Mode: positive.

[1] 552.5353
strong (>30%): 552.5364 [C35H70NO3+ precursor] 534.5245 [C35H68NO2+ (loss of H2O)] 270.2802
medium (5-30%): 550.6320 538.5174 [C34H68NO3+ (loss of CH2)] 536.5211 535.5250 516.5212 288.2897 [C17H38NO2+] 282.2848 271.2804 253.2712 252.2695 242.2546 240.2686 [C16H34N+] 165.0912 [C10H13O2+] 97.0999 [C7H13+] 95.0847 [C7H11+] 81.0696 [C6H9+]
weak (<5%): 533.5188 263.2559 205.1589 [C14H21O+]
-> Ion C35H70NO3+, likely [M+H]+ of C35H69NO3; structure open. This scan alone may not settle the call. Confidence 0.86. Retention time: 8.6 min.

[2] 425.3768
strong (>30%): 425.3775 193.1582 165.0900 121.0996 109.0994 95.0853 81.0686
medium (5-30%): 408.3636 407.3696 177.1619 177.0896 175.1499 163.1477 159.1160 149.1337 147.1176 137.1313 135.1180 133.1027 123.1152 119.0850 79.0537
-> Ion formula C30H49O+; adduct and structure open. This scan alone may not settle the call. Retention time: 8.7 min.

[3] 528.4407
strong (>30%): 528.4457 165.0900 [C10H13O2+] 160.0749 [C10H10NO+] 112.0756 [C6H10NO+]
medium (5-30%): 526.5295 526.4287 510.4410 509.5071 509.4459 508.5048 483.4464 482.4394 429.3730 [C29H49O2+ (loss of C5H9NO)] 254.2841 [C17H36N+] 177.1016 166.0943 159.0908 132.0793 [C9H10N+] 132.0428 130.0659 84.0819
weak (<5%): 95.0856 [C7H11+]
-> Tentative composition C34H58NO3+. This scan alone may not settle the call. Confidence 0.70. Retention time: 8.8 min.

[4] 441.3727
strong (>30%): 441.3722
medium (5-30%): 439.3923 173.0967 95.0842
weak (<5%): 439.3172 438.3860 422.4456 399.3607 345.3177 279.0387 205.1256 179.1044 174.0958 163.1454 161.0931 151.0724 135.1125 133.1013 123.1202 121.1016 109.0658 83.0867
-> Mass differences fit C2H2O to 399.3607. Small ions: 135.1125 C5H15N2O2+, 133.1013 C10H13+. No confident formula. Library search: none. Retention time: 8.8 min.

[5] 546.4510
strong (>30%): 544.4372 165.0908 [C10H13O2+]
medium (5-30%): 166.0944
weak (<5%): 543.4563 525.5380 498.4315 429.3748 278.1363 232.1343 205.1214 [C13H17O2+] 190.0871 177.0891 151.0747 137.0990
-> Tentative composition C34H60NO4+. Class: Prenol lipids. Confidence 0.58. Retention time: 8.9 min.

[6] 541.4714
strong (>30%): 541.4714 [C35H61N2O2+ precursor] 523.5268 522.5237 284.2940 [C18H38NO+] 177.1015 [C10H13N2O+] 165.0904 [C10H13O2+] 160.0755 [C10H10NO+] 159.0904 [C10H11N2+]
medium (5-30%): 524.5352 523.4621 [C35H59N2O+ (loss of H2O)] 496.4493 [C34H58NO+ (loss of CH3NO)] 302.3037 [C18H40NO2+] 297.2956 282.2798 266.2837 [C18H36N+] 256.2636 [C16H34NO+] 254.2826 [C17H36N+] 161.0816 132.0809 [C9H10N+] 132.0444 [C8H6NO+] 130.0669 121.0621
-> Ion formula C35H61N2O2+; adduct and structure open. Class: Indoles and derivatives. Confidence 1.00. Retention time: 9.1 min.

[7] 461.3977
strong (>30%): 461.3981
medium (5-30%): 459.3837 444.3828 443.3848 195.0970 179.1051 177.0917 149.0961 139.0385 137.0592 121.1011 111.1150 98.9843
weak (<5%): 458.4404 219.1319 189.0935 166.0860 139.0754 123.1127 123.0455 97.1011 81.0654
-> Ion formula C30H53O3+; adduct and structure open. Retention time: 9.1 min.

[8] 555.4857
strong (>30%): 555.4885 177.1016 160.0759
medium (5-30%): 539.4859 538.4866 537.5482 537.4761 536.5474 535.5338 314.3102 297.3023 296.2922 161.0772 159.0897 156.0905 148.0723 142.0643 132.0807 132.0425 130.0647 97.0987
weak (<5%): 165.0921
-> Ion C36H63N2O2+, likely [M+H]+ of C36H62N2O2; structure open. Retention time: 9.4 min.

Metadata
Organism: Homo sapiens
Acquired on: maXis
Preparation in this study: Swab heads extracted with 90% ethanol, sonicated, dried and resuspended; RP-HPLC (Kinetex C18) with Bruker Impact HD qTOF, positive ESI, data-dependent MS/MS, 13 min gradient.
Material: feces (swab extract)
Extract: 90% ethanol
Method: RP C18 LC-MS/MS positive, maXis qTOF
Study: AMG 500 antibiotics 09222016
